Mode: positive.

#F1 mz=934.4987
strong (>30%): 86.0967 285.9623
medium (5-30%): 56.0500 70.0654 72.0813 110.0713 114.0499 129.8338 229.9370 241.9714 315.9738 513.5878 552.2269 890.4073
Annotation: Fragments with one fitting formula: 110.0713 C5H8N3+, 86.0967 C5H12N+, 72.0813 C4H10N+, 70.0654 C4H8N+, 56.0500 C3H6N+. Often a marker: 86.0967 (leucine or isoleucine immonium); isomers are possible. Elutes at 7.0 min.

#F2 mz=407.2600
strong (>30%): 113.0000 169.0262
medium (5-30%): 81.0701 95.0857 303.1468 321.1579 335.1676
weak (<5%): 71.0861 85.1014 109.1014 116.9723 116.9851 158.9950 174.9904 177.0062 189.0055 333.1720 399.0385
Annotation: Fragments with one fitting formula: 95.0857 C7H11+, 81.0701 C6H9+. Elutes at 7.6 min.

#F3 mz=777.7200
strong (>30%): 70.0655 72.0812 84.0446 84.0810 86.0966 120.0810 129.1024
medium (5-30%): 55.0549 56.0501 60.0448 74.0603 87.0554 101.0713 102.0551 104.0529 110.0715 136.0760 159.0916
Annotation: Fragments with one fitting formula: 159.0916 C10H11N2+, 136.0760 C8H10NO+, 129.1024 C6H13N2O+, 120.0810 C8H10N+, 110.0715 C5H8N3+, 102.0551 C4H8NO2+, 101.0713 C4H9N2O+, 87.0554 C3H7N2O+, 86.0966 C5H12N+, 84.0810 C5H10N+, 84.0446 C4H6NO+, 74.0603 C3H8NO+, 72.0812 C4H10N+, 70.0655 C4H8N+, 60.0448 C2H6NO+, 56.0501 C3H6N+, 55.0549 C4H7+. Often a marker: 136.0760 (tyrosine immonium), 120.0810 (phenylalanine immonium), 110.0715 (histidine immonium); isomers are possible. Elutes at 4.9 min.

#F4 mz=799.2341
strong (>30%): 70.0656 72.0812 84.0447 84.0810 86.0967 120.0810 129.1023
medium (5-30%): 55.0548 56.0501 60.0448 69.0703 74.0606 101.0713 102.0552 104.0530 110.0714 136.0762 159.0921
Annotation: Fragments with one fitting formula: 159.0921 C10H11N2+, 136.0762 C8H10NO+, 129.1023 C6H13N2O+, 120.0810 C8H10N+, 110.0714 C5H8N3+, 102.0552 C4H8NO2+, 101.0713 C4H9N2O+, 86.0967 C5H12N+, 84.0810 C5H10N+, 84.0447 C4H6NO+, 74.0606 C3H8NO+, 72.0812 C4H10N+, 70.0656 C4H8N+, 69.0703 C5H9+, 60.0448 C2H6NO+, 56.0501 C3H6N+, 55.0548 C4H7+. Often a marker: 136.0762 (tyrosine immonium), 120.0810 (phenylalanine immonium), 110.0714 (histidine immonium); isomers are possible. Elutes at 5.5 min.

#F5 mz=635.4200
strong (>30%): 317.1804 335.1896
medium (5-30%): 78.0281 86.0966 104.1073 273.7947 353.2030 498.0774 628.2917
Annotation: Fragments with one fitting formula: 104.1073 C5H14NO+, 86.0966 C5H12N+. Often a marker: 104.1073 (choline); isomers are possible. Elutes at 6.3 min.

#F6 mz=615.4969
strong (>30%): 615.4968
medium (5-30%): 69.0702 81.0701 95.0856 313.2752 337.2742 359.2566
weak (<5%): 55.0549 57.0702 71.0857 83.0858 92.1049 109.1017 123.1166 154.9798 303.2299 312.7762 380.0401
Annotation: Fragments with one fitting formula: 123.1166 C9H15+, 109.1017 C8H13+, 95.0856 C7H11+, 83.0858 C6H11+, 81.0701 C6H9+, 71.0857 C5H11+, 69.0702 C5H9+, 57.0702 C4H9+, 55.0549 C4H7+. Tentative formulas, best first: C37H68NaO5+ (80% of fragment height). Elutes at 11.0 min.

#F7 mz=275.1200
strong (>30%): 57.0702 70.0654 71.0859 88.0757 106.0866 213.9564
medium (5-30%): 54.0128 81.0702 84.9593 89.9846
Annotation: Fragments with one fitting formula: 106.0866 C4H12NO2+, 88.0757 C4H10NO+, 81.0702 C6H9+, 71.0859 C5H11+, 70.0654 C4H8N+, 57.0702 C4H9+. Often a marker: 70.0654 (proline immonium); isomers are possible. Elutes at 6.2 min.

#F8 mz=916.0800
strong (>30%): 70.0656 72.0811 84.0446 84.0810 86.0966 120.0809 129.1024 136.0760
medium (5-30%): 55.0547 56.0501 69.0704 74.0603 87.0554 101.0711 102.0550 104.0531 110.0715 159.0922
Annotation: Fragments with one fitting formula: 159.0922 C10H11N2+, 136.0760 C8H10NO+, 129.1024 C6H13N2O+, 120.0809 C8H10N+, 110.0715 C5H8N3+, 102.0550 C4H8NO2+, 101.0711 C4H9N2O+, 87.0554 C3H7N2O+, 86.0966 C5H12N+, 84.0810 C5H10N+, 84.0446 C4H6NO+, 74.0603 C3H8NO+, 72.0811 C4H10N+, 70.0656 C4H8N+, 69.0704 C5H9+, 56.0501 C3H6N+, 55.0547 C4H7+. Often a marker: 136.0760 (tyrosine immonium), 120.0809 (phenylalanine immonium), 110.0715 (histidine immonium); isomers are possible. Elutes at 5.1 min.

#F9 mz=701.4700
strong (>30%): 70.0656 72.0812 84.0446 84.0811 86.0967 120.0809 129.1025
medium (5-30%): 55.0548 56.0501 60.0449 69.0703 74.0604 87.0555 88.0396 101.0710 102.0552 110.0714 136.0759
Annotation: Fragments with one fitting formula: 136.0759 C8H10NO+, 129.1025 C6H13N2O+, 120.0809 C8H10N+, 110.0714 C5H8N3+, 102.0552 C4H8NO2+, 101.0710 C4H9N2O+, 88.0396 C3H6NO2+, 87.0555 C3H7N2O+, 86.0967 C5H12N+, 84.0811 C5H10N+, 84.0446 C4H6NO+, 74.0604 C3H8NO+, 72.0812 C4H10N+, 70.0656 C4H8N+, 69.0703 C5H9+, 60.0449 C2H6NO+, 56.0501 C3H6N+, 55.0548 C4H7+. Often a marker: 136.0759 (tyrosine immonium), 120.0809 (phenylalanine immonium), 110.0714 (histidine immonium); isomers are possible. Tentative formulas, best first: C35H65N4O10+ (98% of fragment height). Elutes at 4.5 min.

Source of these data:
Organism: Mus musculus
Instrument: Q Exactive
This injection: material: duodenum; method: reverse phase C18, positive ESI, Q Exactive; extract: methanol-water (1:1)
Study: ABX 3D Mouse Plates 1-16
